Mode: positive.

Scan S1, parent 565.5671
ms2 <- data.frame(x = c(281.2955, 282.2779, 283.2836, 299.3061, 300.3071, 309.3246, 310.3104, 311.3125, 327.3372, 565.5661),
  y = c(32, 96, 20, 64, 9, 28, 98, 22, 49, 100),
  assignment = c("C18H37N2+", "C18H36NO+", NA, "C18H39N2O+", NA, "C20H41N2+", "C20H40NO+", NA, "C20H43N2O+", "C36H73N2O2+ (precursor)"))
Interpretation: Likely N-[2-(hexadecanoylamino)ethyl]octadecanamide, CCCCCCCCCCCCCCCCCC(=O)NCCNC(=O)CCCCCCCCCCCCCCC or a close isomer (C36H72N2O2, [M+H]+). Likely class: Fatty Acyls. Estimated probability 0.72. Retention time: 9.4 min.
Structure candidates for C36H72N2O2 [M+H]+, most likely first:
72% N-[2-(hexadecanoylamino)ethyl]octadecanamide, CCCCCCCCCCCCCCCCCC(=O)NCCNC(=O)CCCCCCCCCCCCCCC
28% none of these

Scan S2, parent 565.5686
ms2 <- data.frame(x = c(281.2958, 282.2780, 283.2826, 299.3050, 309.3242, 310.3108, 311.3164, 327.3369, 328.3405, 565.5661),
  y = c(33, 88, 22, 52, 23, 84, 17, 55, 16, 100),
  assignment = c("C18H37N2+", "C18H36NO+", NA, "C18H39N2O+", "C20H41N2+", "C20H40NO+", NA, "C20H43N2O+", NA, "C36H73N2O2+ (precursor)"))
Interpretation: Likely N-[2-(hexadecanoylamino)ethyl]octadecanamide, CCCCCCCCCCCCCCCCCC(=O)NCCNC(=O)CCCCCCCCCCCCCCC or a close isomer (C36H72N2O2, [M+H]+). Estimated probability 0.72. Retention time: 9.4 min.
Structure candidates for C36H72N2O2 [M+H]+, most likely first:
72% N-[2-(hexadecanoylamino)ethyl]octadecanamide, CCCCCCCCCCCCCCCCCC(=O)NCCNC(=O)CCCCCCCCCCCCCCC
28% none of these

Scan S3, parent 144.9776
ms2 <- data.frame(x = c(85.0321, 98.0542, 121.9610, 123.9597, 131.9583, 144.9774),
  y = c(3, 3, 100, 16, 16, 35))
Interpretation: Likely inorganic or metal-containing ion. Estimated probability 0.80. Retention time: 9.4 min.

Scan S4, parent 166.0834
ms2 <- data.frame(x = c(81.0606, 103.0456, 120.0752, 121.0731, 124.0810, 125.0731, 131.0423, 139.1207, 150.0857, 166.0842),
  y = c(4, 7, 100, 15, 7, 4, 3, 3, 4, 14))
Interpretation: Tentative formulas, best first: C4H12N3O4+, score 0.12. Retention time: 9.5 min.

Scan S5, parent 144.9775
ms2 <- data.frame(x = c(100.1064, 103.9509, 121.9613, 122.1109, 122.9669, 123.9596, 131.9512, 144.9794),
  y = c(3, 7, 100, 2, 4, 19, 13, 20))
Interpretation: Likely inorganic or metal-containing ion. Estimated probability 0.80. Retention time: 9.5 min.

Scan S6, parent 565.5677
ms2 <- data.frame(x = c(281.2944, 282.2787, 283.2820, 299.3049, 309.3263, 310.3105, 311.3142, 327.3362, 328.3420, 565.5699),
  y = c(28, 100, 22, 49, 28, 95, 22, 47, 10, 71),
  assignment = c("C18H37N2+", "C18H36NO+", NA, "C18H39N2O+", "C20H41N2+", "C20H40NO+", NA, "C20H43N2O+", NA, "C36H73N2O2+ (precursor)"))
Interpretation: Likely N-[2-(hexadecanoylamino)ethyl]octadecanamide, CCCCCCCCCCCCCCCCCC(=O)NCCNC(=O)CCCCCCCCCCCCCCC or a close isomer (C36H72N2O2, [M+H]+). Estimated probability 0.73. Retention time: 9.5 min.
Structure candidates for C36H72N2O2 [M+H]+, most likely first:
73% N-[2-(hexadecanoylamino)ethyl]octadecanamide, CCCCCCCCCCCCCCCCCC(=O)NCCNC(=O)CCCCCCCCCCCCCCC
27% none of these

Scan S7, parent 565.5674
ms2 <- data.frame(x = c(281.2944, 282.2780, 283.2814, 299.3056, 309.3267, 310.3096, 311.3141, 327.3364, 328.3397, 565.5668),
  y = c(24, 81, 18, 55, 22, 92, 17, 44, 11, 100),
  assignment = c("C18H37N2+", "C18H36NO+", NA, "C18H39N2O+", "C20H41N2+", "C20H40NO+", NA, "C20H43N2O+", NA, "C36H73N2O2+ (precursor)"))
Interpretation: Likely N-[2-(hexadecanoylamino)ethyl]octadecanamide, CCCCCCCCCCCCCCCCCC(=O)NCCNC(=O)CCCCCCCCCCCCCCC or a close isomer (C36H72N2O2, [M+H]+). Likely class: Fatty Acyls. Estimated probability 0.73. Retention time: 9.5 min.
Structure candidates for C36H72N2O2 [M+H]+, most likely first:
73% N-[2-(hexadecanoylamino)ethyl]octadecanamide, CCCCCCCCCCCCCCCCCC(=O)NCCNC(=O)CCCCCCCCCCCCCCC
27% none of these

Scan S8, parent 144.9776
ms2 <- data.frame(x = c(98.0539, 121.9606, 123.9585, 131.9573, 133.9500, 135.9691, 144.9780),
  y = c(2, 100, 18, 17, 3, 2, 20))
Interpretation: Likely inorganic or metal-containing ion. Estimated probability 0.80. Retention time: 9.5 min.

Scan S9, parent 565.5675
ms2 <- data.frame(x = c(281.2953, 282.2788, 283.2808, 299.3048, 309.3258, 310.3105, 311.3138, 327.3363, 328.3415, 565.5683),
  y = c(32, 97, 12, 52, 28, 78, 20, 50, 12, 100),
  assignment = c("C18H37N2+", "C18H36NO+", NA, "C18H39N2O+", "C20H41N2+", "C20H40NO+", NA, "C20H43N2O+", NA, "C36H73N2O2+ (precursor)"))
Interpretation: Likely N-[2-(hexadecanoylamino)ethyl]octadecanamide, CCCCCCCCCCCCCCCCCC(=O)NCCNC(=O)CCCCCCCCCCCCCCC or a close isomer (C36H72N2O2, [M+H]+). Estimated probability 0.73. Retention time: 9.5 min.
Structure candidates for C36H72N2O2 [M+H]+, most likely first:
73% N-[2-(hexadecanoylamino)ethyl]octadecanamide, CCCCCCCCCCCCCCCCCC(=O)NCCNC(=O)CCCCCCCCCCCCCCC
27% none of these

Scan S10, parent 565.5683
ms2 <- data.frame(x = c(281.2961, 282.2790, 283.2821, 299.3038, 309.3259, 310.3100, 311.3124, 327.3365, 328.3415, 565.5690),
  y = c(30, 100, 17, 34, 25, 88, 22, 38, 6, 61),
  assignment = c("C18H37N2+", "C18H36NO+", NA, "C18H39N2O+", "C20H41N2+", "C20H40NO+", NA, "C20H43N2O+", NA, "C36H73N2O2+ (precursor)"))
Interpretation: Likely N-[2-(hexadecanoylamino)ethyl]octadecanamide, CCCCCCCCCCCCCCCCCC(=O)NCCNC(=O)CCCCCCCCCCCCCCC or a close isomer (C36H72N2O2, [M+H]+). Estimated probability 0.73. Retention time: 9.5 min.
Structure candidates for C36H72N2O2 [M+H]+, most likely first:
73% N-[2-(hexadecanoylamino)ethyl]octadecanamide, CCCCCCCCCCCCCCCCCC(=O)NCCNC(=O)CCCCCCCCCCCCCCC
27% none of these

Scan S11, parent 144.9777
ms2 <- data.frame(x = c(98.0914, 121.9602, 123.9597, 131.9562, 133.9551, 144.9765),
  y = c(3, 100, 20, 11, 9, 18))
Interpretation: Likely inorganic or metal-containing ion. A better scan would help confirm this. Estimated probability 0.72. Retention time: 9.5 min.

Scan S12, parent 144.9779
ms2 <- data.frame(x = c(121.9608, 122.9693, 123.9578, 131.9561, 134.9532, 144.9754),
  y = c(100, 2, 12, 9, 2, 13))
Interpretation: Likely inorganic or metal-containing ion. A better scan would help confirm this. Estimated probability 0.75. Retention time: 9.6 min.

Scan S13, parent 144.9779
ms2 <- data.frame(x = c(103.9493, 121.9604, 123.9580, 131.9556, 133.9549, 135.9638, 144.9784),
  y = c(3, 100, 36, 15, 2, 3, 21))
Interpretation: Likely inorganic or metal-containing ion. A better scan would help confirm this. Estimated probability 0.74. Retention time: 9.6 min.

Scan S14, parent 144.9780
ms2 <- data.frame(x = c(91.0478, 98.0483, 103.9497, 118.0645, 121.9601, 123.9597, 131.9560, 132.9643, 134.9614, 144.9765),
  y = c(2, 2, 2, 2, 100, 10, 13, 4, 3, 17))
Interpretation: Likely inorganic or metal-containing ion. Estimated probability 0.80. Retention time: 9.6 min.

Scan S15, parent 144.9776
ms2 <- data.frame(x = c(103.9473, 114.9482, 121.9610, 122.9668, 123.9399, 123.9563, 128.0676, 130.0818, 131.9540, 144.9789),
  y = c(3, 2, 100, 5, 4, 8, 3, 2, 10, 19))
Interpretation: Likely inorganic or metal-containing ion. A better scan would help confirm this. Estimated probability 0.68. Retention time: 9.6 min.

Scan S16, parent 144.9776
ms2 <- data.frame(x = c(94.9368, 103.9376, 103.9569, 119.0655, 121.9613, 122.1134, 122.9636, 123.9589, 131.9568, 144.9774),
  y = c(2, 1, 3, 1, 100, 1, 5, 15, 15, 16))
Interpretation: Likely inorganic or metal-containing ion. Estimated probability 0.80. Retention time: 9.6 min.

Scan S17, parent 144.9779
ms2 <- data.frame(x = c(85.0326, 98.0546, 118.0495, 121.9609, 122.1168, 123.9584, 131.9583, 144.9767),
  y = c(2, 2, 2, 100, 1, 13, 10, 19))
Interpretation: Likely inorganic or metal-containing ion. A better scan would help confirm this. Estimated probability 0.67. Retention time: 9.6 min.

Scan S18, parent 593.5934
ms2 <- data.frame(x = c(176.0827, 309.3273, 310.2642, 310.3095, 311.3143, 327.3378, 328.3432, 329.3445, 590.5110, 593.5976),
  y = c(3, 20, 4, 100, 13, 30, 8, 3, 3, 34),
  assignment = c(NA, "C20H41N2+", NA, "C20H40NO+", NA, "C20H43N2O+", NA, NA, NA, "C38H77N2O2+ (precursor)"))
Interpretation: Likely CCCCCCCCCCCCCCCCCC(=O)NCCNC(=O)CCCCCCCCCCCCCCCCC or a close isomer (C38H76N2O2, [M+H]+). Likely class: Fatty Acyls. Estimated probability 0.74. Retention time: 9.7 min.
Structure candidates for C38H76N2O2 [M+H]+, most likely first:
74% CCCCCCCCCCCCCCCCCC(=O)NCCNC(=O)CCCCCCCCCCCCCCCCC
26% none of these

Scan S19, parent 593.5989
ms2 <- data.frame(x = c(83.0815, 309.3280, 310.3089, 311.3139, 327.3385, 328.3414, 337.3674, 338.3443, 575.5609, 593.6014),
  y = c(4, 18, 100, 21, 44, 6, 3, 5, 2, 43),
  assignment = c(NA, NA, "C20H40NO+", NA, "C20H43N2O+", NA, NA, NA, NA, "C38H77N2O2+ (precursor)"))
Interpretation: Likely CCCCCCCCCCCCCCCCCC(=O)NCCNC(=O)CCCCCCCCCCCCCCCCC or a close isomer (C38H76N2O2, [M+H]+). Estimated probability 0.74. Retention time: 9.7 min.
Structure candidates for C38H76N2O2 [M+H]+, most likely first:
74% CCCCCCCCCCCCCCCCCC(=O)NCCNC(=O)CCCCCCCCCCCCCCCCC
26% none of these

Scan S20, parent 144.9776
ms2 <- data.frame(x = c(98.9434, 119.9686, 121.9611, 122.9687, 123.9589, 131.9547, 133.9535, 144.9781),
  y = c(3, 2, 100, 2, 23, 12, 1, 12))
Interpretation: Likely inorganic or metal-containing ion. Estimated probability 0.80. Retention time: 9.7 min.

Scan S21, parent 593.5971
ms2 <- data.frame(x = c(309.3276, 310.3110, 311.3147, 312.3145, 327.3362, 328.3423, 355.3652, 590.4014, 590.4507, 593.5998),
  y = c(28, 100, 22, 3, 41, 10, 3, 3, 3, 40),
  assignment = c("C20H41N2+", "C20H40NO+", NA, NA, "C20H43N2O+", NA, NA, NA, NA, "C38H77N2O2+ (precursor)"))
Interpretation: Likely CCCCCCCCCCCCCCCCCC(=O)NCCNC(=O)CCCCCCCCCCCCCCCCC or a close isomer (C38H76N2O2, [M+H]+). Estimated probability 0.74. Retention time: 9.7 min.
Structure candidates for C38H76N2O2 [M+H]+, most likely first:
74% CCCCCCCCCCCCCCCCCC(=O)NCCNC(=O)CCCCCCCCCCCCCCCCC
26% none of these

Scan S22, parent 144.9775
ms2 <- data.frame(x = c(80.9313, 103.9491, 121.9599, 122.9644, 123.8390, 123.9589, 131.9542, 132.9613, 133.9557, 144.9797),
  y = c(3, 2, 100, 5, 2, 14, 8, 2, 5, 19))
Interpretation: Likely inorganic or metal-containing ion. A better scan would help confirm this. Estimated probability 0.62. Retention time: 9.7 min.

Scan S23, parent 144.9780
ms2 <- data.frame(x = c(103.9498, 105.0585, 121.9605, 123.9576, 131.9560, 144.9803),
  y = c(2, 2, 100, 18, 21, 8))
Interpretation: Likely inorganic or metal-containing ion. A better scan would help confirm this. Estimated probability 0.75. Retention time: 9.7 min.

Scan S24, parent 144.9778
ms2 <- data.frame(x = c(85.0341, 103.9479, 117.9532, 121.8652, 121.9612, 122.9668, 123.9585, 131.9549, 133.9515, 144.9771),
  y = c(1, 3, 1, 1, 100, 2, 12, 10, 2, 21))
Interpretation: Likely inorganic or metal-containing ion. A better scan would help confirm this. Estimated probability 0.64. Retention time: 9.7 min.

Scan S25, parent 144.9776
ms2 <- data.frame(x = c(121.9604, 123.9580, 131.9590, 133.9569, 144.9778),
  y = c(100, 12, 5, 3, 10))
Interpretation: Likely inorganic or metal-containing ion. A better scan would help confirm this. Estimated probability 0.70. Retention time: 9.8 min.

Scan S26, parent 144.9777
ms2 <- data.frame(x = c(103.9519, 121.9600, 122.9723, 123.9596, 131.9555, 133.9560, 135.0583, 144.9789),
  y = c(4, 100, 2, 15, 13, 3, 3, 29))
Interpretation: Likely inorganic or metal-containing ion. Estimated probability 0.80. Retention time: 9.8 min.

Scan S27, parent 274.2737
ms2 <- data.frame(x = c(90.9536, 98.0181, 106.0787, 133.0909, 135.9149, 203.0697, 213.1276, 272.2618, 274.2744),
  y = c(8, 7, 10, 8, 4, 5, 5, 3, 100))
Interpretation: Ion formula probably C16H36NO2+. Retention time: 9.8 min.

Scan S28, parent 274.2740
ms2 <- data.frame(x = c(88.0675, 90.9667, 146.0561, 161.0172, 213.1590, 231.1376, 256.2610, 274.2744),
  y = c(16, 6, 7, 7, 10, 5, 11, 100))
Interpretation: Ion formula probably C16H36NO2+. Retention time: 9.9 min.

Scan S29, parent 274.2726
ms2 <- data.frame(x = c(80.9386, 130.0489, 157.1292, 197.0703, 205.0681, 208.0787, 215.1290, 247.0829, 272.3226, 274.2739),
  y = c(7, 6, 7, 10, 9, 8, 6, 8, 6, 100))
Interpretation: Ion formula probably C16H36NO2+. A better scan would help confirm this. Retention time: 9.9 min.

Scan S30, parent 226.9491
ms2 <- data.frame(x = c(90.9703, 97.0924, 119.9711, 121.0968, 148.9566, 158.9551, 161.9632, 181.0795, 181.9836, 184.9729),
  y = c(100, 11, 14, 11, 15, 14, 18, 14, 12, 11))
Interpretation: Ion formula probably C5H7O4S3+. A better scan would help confirm this. Some main peaks are unassigned, so the spectrum may be mixed. Retention time: 9.9 min.

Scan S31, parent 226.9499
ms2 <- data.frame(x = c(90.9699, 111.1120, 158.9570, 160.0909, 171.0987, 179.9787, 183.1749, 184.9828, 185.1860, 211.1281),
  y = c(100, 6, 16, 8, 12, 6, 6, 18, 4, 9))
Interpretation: Ion formula probably C5H7O4S3+. A better scan would help confirm this. Some main peaks are unassigned, so the spectrum may be mixed. Retention time: 9.9 min.

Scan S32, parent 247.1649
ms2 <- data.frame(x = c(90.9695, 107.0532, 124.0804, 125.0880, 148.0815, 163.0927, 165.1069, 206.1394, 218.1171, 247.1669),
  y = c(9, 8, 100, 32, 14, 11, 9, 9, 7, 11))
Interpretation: Ion formula probably C12H19N6+. A better scan would help confirm this. Some main peaks are unassigned, so the spectrum may be mixed. Retention time: 9.9 min.

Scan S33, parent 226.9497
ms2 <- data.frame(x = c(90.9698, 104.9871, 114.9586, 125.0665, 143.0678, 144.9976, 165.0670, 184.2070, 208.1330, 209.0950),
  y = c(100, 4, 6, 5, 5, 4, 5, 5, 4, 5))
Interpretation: Ion formula probably C5H7O4S3+. A better scan would help confirm this. Some main peaks are unassigned, so the spectrum may be mixed. Retention time: 9.9 min.

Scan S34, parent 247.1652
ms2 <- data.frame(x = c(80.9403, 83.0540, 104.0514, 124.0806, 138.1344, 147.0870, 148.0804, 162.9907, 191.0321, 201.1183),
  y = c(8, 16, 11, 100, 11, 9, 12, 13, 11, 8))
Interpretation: Ion formula probably C12H19N6+. A better scan would help confirm this. Some main peaks are unassigned, so the spectrum may be mixed. Retention time: 9.9 min.

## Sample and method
Source given for the study: Homo sapiens
MS platform: maXis
Preparation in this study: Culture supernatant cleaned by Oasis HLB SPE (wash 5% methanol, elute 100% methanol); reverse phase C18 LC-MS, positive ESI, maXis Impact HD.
Extract: SPE, 100% methanol elution
Medium: tryptic soy broth
Setting: aerobic
Strain: Staphylococcus epidermidis E13A
Method: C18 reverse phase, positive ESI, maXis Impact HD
Material: culture supernatant
Study: HMP cultures full set
